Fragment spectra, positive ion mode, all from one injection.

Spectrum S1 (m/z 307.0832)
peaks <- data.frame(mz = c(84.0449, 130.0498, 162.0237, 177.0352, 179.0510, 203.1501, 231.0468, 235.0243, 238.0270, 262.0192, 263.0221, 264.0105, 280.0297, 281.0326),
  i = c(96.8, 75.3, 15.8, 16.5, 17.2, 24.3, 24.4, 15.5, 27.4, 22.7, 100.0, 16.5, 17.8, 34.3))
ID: By mass alone: 84.0449 C4H6NO+. Possible markers: 84.0449 (glutamate or glutamine fragment). Formula: undetermined. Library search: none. Retention time: 0.8 min.

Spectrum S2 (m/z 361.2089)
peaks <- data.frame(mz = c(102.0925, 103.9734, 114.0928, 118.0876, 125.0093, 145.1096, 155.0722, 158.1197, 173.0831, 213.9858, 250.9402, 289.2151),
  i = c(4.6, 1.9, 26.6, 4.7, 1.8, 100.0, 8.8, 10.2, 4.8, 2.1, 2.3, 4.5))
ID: Ion formula probably C17H30NO7+. What was isolated is the M+1 isotope of that ion. Retention time: 1.0 min.

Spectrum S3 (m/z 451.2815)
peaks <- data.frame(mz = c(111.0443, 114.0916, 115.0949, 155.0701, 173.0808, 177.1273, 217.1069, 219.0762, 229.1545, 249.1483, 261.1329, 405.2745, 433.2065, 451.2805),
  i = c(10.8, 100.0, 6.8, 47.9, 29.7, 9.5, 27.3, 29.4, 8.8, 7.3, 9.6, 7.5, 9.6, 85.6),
  annotation = c("C6H7O2+", "C6H12NO+", NA, NA, NA, "C12H17O+", "C10H17O5+", "C11H11N2O3+", "C11H21N2O3+", "C15H21O3+", "C12H21O6+", "C23H37N2O4+ (loss of CH2O2)", NA, "C24H39N2O6+ precursor"))
ID: Ion C24H39N2O6+, likely [M+H]+ of C24H38N2O6; structure open. Retention time: 3.7 min.

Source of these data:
Sample origin: Homo sapiens
Instrument: Q Exactive
Study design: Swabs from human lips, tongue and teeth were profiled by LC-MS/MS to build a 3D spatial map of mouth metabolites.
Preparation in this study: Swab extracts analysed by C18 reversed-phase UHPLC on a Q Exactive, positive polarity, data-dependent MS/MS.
Material: mouth swab
Method: C18 RP-UHPLC, Q Exactive, positive mode
Dataset: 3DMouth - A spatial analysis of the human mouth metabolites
